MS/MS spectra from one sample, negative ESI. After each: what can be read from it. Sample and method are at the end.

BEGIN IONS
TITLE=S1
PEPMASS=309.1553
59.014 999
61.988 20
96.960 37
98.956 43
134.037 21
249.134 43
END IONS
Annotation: C13H25O8-; most likely C11H22O6 as [M+CH3COO]-. No structure assigned. Estimated probability 0.84. CE 27.5.
Fragment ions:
  59.014 C2H3O2-
  249.134 C11H21O6-

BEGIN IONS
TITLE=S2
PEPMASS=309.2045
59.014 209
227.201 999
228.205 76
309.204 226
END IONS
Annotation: Fragments with one fitting formula: 59.014 C2H3O2-. Formula: undetermined. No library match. CE 27.5.

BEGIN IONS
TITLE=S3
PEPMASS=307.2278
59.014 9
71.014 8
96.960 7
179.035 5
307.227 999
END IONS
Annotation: Best ion formula, uncertain: C19H31O3-. Estimated probability 0.66. CE 27.5.
Fragment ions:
  59.014 C2H3O2-
  71.014 C3H3O2-
  307.227 C19H31O3- (precursor)

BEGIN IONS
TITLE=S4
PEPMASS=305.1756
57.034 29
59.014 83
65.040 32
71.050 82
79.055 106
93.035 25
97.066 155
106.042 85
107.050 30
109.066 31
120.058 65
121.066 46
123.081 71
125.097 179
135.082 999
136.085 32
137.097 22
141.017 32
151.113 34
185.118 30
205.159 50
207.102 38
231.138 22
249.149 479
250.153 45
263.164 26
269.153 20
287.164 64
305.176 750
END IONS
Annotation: Tentatively the lipid FA 18:5;O2 (C18H26O4, [M-H]-). Estimated probability 0.51. CE 27.5.
Fragment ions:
  59.014 C2H3O2-
  71.050 C4H7O-
  79.055 C6H7-
  97.066 C6H9O-
  121.066 C8H9O-
  123.081 C8H11O-
  125.097 C8H13O-
  135.082 C9H11O-
  249.149 C15H21O3-
  305.176 C18H25O4- (precursor)

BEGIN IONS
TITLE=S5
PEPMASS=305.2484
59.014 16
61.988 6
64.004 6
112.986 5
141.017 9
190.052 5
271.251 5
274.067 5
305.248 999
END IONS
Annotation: Composition C20H33O2-; not identified further. CE 27.5.

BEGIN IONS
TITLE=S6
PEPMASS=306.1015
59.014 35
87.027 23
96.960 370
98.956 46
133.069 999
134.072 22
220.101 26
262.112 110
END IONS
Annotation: Precursor loses CO2 to 262.112. Formula candidates: C12H20NO6S- (86% of fragment height). Top candidate: [M-H]- of C12H21NO6S. Under C12H20NO6S-: peaks explained: 262.112 C11H20NO4S-, 133.069 C6H13OS-, 96.960 HO4S-. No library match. CE 27.5.

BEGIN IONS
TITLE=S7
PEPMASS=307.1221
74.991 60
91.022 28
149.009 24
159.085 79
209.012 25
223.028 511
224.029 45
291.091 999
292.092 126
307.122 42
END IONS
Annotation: Formula candidates: C13H23O6S- (75% of fragment height); C16H20ClN2O2- (48% of fragment height). Top candidate: [M-H]- of C13H24O6S. Under C13H23O6S-: fragment formulas: 291.091 C12H19O6S-, 223.028 C7H11O6S-, 159.085 C8H15OS-, 74.991 C2H3OS-. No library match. CE 27.5.

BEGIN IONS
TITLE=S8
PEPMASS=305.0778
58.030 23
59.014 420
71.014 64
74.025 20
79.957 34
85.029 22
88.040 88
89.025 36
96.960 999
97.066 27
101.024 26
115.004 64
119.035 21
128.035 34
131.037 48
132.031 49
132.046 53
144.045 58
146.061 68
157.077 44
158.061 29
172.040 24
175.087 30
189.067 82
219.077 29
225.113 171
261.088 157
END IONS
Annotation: Precursor loses CO2 to 261.088. Fragments with one fitting formula: 115.004 C4H3O4-, 88.040 C3H6NO2-, 71.014 C3H3O2-, 59.014 C2H3O2-. Formula: undetermined. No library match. CE 27.5.

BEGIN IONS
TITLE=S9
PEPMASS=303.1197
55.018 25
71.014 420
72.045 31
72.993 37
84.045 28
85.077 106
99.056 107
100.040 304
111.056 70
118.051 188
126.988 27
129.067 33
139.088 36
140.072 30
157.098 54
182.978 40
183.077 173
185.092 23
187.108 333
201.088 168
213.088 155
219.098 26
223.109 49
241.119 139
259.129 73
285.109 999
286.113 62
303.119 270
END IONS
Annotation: Composition C12H19N2O7-; not identified further. Estimated probability 1.00. CE 27.5.
Fragment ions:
  71.014 C3H3O2-
  85.077 C4H9N2-
  99.056 C4H7N2O-
  100.040 C4H6NO2-
  111.056 C5H7N2O-
  118.051 C4H8NO3-
  157.098 C7H13N2O2-
  183.077 C8H11N2O3-
  187.108 C8H15N2O3-
  201.088 C8H13N2O4-
  213.088 C9H13N2O4-
  223.109 C11H15N2O3-
  241.119 C11H17N2O4-
  303.119 C12H19N2O7- (precursor)

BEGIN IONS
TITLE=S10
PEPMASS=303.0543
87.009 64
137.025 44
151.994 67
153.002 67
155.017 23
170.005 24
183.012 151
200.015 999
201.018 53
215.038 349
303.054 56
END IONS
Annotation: Formula candidates: C12H15O7S- (86% of fragment height). Under C12H15O7S-: fragment formulas: 215.038 C9H11O4S-, 183.012 C8H7O3S-, 153.002 C7H5O2S-, 137.025 C7H5O3-, 87.009 C3H3O3-. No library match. CE 27.5.

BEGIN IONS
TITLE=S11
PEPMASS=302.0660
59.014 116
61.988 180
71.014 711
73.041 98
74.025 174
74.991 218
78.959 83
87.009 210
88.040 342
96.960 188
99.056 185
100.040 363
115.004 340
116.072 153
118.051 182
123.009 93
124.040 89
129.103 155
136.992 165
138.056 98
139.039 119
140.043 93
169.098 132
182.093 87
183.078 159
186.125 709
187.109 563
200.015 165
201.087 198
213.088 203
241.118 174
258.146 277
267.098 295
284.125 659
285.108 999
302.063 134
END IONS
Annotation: Fragments with one fitting formula: 118.051 C4H8NO3-, 116.072 C5H10NO2-, 115.004 C4H3O4-, 100.040 C4H6NO2-, 99.056 C4H7N2O-, 88.040 C3H6NO2-, 87.009 C3H3O3-, 74.025 C2H4NO2-, 73.041 C2H5N2O-, 71.014 C3H3O2-, 59.014 C2H3O2-. Possible markers: 74.025 (glycinate). Formula: undetermined. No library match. CE 27.5.

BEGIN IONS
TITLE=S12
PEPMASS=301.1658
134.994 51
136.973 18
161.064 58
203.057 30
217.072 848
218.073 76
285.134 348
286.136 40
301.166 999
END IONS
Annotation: Formula candidates: C15H25O6- (60% of fragment height). Top candidate: [M-H]- of C15H26O6. Under C15H25O6-: fragment formulas: 285.134 C14H21O6-, 217.072 C9H13O6-, 134.994 C3H3O6-. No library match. CE 27.5.

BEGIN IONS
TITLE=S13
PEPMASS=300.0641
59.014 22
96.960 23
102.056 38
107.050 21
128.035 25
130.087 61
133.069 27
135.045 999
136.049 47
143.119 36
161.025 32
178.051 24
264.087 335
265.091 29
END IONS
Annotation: Best ion formula, uncertain: C13H15ClNO5-. Estimated probability 0.76. CE 27.5.
Fragment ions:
  130.087 C6H12NO2-
  135.045 C8H7O2-
  264.087 C13H14NO5-
Ranked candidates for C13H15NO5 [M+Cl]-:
  O=C(O)CCCNC(=O)C=Cc1ccc(O)c(O)c1, p=0.13
  COC(=O)C(C)NC(=O)C=Cc1ccc(O)c(O)c1, p=0.03
  CCOC(=O)CNC(=O)C=Cc1ccc(O)c(O)c1, p=0.03
  something else, p=0.81

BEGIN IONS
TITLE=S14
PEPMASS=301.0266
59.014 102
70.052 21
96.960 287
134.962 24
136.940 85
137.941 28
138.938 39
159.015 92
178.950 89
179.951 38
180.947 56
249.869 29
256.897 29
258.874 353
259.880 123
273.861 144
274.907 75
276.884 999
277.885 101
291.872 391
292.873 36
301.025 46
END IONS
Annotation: Reads as inorganic or metal-containing ion. Estimated probability 0.80. CE 27.5.

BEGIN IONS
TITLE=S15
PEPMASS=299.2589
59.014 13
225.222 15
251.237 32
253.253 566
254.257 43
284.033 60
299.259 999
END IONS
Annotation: Best ion formula, uncertain: C18H35O3-. The call may need more than this one scan. Estimated probability 0.65. CE 27.5.
Fragment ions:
  253.253 C17H33O-
  299.259 C18H35O3- (precursor)

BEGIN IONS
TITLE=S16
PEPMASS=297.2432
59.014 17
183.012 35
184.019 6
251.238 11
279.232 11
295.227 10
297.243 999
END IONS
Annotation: Composition C18H33O3-; not identified further. CE 27.5.

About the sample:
Study organism: Bassia scoparia
Acquired on: Q Exactive
Title: Reference metabolome of Bassia scoparia, several tissues, redundant spectra removed
